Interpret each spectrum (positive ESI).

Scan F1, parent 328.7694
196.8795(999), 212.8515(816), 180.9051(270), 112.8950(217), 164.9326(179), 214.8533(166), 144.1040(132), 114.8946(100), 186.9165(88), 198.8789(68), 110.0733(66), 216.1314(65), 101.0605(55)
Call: Reads as inorganic or metal-containing ion. Retention time: 15 s.

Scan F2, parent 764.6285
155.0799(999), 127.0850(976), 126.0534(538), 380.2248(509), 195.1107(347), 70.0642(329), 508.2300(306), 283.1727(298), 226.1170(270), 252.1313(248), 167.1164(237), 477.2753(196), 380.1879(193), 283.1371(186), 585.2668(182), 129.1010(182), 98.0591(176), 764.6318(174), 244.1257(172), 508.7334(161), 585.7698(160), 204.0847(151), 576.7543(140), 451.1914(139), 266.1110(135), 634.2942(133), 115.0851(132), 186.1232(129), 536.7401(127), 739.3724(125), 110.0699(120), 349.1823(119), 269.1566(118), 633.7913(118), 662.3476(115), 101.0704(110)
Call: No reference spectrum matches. Formula: undetermined. Small ions: 101.0704 C4H9N2O+, 70.0642 C4H8N+. Possible markers: 70.0642 (proline immonium). Retention time: 163 s.

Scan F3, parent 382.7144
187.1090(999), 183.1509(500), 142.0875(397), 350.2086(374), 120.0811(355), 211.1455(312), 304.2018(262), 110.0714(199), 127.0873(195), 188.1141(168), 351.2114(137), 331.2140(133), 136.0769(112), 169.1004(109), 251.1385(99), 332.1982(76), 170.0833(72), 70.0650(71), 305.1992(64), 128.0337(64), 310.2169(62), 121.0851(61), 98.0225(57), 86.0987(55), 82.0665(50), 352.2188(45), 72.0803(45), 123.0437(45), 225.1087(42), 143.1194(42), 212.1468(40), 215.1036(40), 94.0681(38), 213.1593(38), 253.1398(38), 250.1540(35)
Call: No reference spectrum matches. Formula: undetermined. Small ions: 82.0665 C5H8N+, 70.0650 C4H8N+. Retention time: 222 s.

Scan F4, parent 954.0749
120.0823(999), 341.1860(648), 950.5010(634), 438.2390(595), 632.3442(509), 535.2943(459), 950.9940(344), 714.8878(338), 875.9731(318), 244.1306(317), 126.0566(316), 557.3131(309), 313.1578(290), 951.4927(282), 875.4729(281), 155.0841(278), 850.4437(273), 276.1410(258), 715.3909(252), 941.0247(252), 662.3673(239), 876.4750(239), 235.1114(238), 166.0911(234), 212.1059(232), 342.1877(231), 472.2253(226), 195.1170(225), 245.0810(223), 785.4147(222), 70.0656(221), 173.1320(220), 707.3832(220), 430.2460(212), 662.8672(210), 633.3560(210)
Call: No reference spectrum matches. Formula: undetermined. Small ions: 126.0566 C6H8NO2+, 70.0656 C4H8N+. Possible markers: 70.0656 (proline immonium). Retention time: 262 s.

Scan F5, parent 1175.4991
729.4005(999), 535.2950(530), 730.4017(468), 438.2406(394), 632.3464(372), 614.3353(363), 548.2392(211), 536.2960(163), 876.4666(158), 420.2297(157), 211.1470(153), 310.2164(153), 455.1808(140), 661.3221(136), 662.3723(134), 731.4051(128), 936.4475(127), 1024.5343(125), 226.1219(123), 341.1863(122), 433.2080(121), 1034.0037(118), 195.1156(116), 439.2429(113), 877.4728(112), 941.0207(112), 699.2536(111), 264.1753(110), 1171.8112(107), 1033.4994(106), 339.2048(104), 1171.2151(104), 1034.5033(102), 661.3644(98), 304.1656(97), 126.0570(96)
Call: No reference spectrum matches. Formula: undetermined. Small ions: 126.0570 C6H8NO2+. Retention time: 268 s.

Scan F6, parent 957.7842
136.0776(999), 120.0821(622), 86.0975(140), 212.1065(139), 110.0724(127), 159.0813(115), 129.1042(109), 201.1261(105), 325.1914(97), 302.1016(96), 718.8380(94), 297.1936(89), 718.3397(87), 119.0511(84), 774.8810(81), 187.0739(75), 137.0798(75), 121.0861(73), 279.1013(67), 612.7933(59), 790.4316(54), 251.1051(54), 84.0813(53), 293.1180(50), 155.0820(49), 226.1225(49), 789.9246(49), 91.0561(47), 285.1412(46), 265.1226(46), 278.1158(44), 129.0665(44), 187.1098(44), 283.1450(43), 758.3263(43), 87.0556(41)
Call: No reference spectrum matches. Formula: undetermined. Small ions: 129.1042 C6H13N2O+, 120.0821 C8H10N+, 86.0975 C5H12N+, 84.0813 C5H10N+. Possible markers: 120.0821 (phenylalanine immonium). Retention time: 277 s.

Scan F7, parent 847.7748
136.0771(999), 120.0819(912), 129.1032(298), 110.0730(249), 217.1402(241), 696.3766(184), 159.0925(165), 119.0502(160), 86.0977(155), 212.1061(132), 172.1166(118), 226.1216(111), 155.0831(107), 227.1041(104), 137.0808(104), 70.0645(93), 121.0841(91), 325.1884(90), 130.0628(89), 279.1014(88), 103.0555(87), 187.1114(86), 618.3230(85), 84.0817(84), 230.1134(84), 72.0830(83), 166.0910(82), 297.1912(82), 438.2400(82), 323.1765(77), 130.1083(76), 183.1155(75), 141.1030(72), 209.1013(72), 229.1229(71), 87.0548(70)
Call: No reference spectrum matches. Formula: undetermined. Small ions: 120.0819 C8H10N+, 103.0555 C8H7+, 87.0548 C3H7N2O+, 86.0977 C5H12N+, 84.0817 C5H10N+, 70.0645 C4H8N+. Possible markers: 120.0819 (phenylalanine immonium), 86.0977 (leucine or isoleucine immonium). Retention time: 278 s.

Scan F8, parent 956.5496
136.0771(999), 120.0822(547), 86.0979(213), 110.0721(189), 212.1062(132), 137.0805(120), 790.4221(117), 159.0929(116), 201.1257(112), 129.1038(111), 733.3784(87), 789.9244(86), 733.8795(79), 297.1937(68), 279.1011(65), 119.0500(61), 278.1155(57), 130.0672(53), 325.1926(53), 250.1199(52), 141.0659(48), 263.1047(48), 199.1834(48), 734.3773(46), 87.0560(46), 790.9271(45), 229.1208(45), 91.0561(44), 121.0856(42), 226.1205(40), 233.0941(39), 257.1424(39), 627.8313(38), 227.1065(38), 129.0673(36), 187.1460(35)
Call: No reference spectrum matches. Formula: undetermined. Small ions: 120.0822 C8H10N+, 86.0979 C5H12N+. Possible markers: 120.0822 (phenylalanine immonium), 86.0979 (leucine or isoleucine immonium). Retention time: 284 s.

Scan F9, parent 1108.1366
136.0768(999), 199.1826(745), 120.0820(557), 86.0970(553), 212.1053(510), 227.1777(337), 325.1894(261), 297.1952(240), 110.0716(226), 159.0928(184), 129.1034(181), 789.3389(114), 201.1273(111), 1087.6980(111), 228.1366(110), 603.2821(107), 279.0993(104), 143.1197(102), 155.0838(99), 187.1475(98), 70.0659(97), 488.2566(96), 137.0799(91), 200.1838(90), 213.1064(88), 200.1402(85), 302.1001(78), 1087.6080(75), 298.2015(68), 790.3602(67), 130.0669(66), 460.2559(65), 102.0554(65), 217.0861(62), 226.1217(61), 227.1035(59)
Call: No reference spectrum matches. Formula: undetermined. Small ions: 143.1197 C7H15N2O+, 120.0820 C8H10N+, 102.0554 C4H8NO2+, 86.0970 C5H12N+, 70.0659 C4H8N+. Possible markers: 120.0820 (phenylalanine immonium), 86.0970 (leucine or isoleucine immonium). Retention time: 285 s.

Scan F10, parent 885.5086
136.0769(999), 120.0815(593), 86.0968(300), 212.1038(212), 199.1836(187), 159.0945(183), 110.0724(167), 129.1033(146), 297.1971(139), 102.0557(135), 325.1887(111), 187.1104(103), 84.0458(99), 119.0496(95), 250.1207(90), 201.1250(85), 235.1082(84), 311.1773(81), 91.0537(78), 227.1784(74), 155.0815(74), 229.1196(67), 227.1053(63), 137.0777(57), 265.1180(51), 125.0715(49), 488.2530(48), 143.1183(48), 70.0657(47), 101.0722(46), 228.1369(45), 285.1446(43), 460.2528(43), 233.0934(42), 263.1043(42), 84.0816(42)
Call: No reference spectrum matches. Formula: undetermined. Small ions: 120.0815 C8H10N+, 102.0557 C4H8NO2+, 86.0968 C5H12N+, 84.0458 C4H6NO+. Possible markers: 120.0815 (phenylalanine immonium), 86.0968 (leucine or isoleucine immonium). Retention time: 293 s.

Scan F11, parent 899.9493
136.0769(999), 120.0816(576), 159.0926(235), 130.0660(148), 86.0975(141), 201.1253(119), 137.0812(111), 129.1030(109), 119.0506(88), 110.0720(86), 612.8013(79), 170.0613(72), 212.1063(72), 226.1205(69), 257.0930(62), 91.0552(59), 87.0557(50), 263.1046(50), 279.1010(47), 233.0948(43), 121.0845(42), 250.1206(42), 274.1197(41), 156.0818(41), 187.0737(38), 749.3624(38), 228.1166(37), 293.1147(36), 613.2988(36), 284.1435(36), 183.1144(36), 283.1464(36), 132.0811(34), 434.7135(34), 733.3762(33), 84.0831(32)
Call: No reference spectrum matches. Formula: undetermined. Small ions: 130.0660 C9H8N+, 120.0816 C8H10N+, 91.0552 C7H7+, 86.0975 C5H12N+. Possible markers: 120.0816 (phenylalanine immonium). Retention time: 295 s.

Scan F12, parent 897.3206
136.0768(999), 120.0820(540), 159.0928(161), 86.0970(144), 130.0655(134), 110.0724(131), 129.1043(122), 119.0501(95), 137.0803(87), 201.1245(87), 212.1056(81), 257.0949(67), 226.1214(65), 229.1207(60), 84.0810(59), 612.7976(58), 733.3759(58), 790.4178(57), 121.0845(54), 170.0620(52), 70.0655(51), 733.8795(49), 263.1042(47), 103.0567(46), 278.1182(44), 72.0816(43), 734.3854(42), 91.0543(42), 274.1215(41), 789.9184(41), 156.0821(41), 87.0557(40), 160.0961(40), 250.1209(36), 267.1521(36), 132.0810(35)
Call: Best ion formula, uncertain: C42H50KN8O12+. Retention time: 296 s.
Fragment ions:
- 170.0620 = C11H8NO+
- 159.0928 = C10H11N2+
- 156.0821 = C11H10N+
- 136.0768 = C8H10NO+
- 130.0655 = C9H8N+
- 129.1043 = C6H13N2O+
- 120.0820 = C8H10N+
- 119.0501 = C8H7O+
- 110.0724 = C5H8N3+
- 91.0543 = C7H7+
- 87.0557 = C3H7N2O+
- 86.0970 = C5H12N+
- 84.0810 = C5H10N+
- 72.0816 = C4H10N+
- 70.0655 = C4H8N+

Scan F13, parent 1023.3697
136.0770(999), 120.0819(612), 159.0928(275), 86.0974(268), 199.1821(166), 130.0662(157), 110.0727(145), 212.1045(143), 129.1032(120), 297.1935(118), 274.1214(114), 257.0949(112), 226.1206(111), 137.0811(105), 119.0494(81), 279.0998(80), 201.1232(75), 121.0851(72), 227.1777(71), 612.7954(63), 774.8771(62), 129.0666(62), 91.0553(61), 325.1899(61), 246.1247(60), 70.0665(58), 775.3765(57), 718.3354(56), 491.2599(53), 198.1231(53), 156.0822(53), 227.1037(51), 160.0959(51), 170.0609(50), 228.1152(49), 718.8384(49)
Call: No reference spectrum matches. Formula: undetermined. Small ions: 156.0822 C11H10N+, 130.0662 C9H8N+, 120.0819 C8H10N+, 91.0553 C7H7+, 86.0974 C5H12N+, 70.0665 C4H8N+. Possible markers: 130.0662 (indole methylene), 120.0819 (phenylalanine immonium), 86.0974 (leucine or isoleucine immonium). Retention time: 296 s.

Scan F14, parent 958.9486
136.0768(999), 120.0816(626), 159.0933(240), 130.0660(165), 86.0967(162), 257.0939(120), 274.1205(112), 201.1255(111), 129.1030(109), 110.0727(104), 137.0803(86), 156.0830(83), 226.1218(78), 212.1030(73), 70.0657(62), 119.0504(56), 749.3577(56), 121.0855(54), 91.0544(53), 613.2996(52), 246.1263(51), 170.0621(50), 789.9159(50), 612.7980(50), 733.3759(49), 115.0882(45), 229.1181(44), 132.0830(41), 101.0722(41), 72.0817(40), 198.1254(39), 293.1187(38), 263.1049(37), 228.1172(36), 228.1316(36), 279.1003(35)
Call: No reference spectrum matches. Formula: undetermined. Small ions: 130.0660 C9H8N+, 120.0816 C8H10N+, 86.0967 C5H12N+, 70.0657 C4H8N+. Possible markers: 130.0660 (indole methylene), 120.0816 (phenylalanine immonium), 86.0967 (leucine or isoleucine immonium). Retention time: 297 s.

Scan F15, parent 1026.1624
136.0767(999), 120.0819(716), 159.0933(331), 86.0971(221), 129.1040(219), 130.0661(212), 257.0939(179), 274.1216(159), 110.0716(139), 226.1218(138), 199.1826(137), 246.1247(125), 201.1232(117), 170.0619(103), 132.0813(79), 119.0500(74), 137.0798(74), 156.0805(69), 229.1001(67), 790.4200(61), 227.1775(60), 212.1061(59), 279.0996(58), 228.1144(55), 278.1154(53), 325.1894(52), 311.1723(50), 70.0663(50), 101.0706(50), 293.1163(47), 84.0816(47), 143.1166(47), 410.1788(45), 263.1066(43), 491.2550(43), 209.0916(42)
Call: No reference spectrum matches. Formula: undetermined. Small ions: 132.0813 C9H10N+, 130.0661 C9H8N+, 129.1040 C6H13N2O+, 120.0819 C8H10N+, 86.0971 C5H12N+. Possible markers: 130.0661 (indole methylene), 120.0819 (phenylalanine immonium), 86.0971 (leucine or isoleucine immonium). Retention time: 298 s.

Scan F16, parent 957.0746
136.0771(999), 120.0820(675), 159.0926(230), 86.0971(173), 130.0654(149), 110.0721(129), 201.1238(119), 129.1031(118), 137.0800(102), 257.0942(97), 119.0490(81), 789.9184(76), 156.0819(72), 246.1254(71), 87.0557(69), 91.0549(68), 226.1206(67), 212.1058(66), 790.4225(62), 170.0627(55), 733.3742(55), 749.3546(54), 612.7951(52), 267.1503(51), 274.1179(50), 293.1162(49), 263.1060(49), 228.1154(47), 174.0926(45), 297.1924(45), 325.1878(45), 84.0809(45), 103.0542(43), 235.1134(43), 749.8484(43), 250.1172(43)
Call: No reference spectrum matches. Formula: undetermined. Small ions: 156.0819 C11H10N+, 120.0820 C8H10N+, 91.0549 C7H7+, 87.0557 C3H7N2O+, 86.0971 C5H12N+. Possible markers: 120.0820 (phenylalanine immonium), 86.0971 (leucine or isoleucine immonium). Retention time: 301 s.

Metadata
Source: Homo sapiens
Mass spectrometer: maXis
Study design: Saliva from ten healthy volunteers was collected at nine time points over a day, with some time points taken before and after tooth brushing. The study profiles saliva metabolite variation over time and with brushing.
Run details: time: time point 1; method: Vials; extract: methanol; material: saliva
Dataset: SEED - Saliva Metabolomics
Keywords: SEED, Saliva
MassIVE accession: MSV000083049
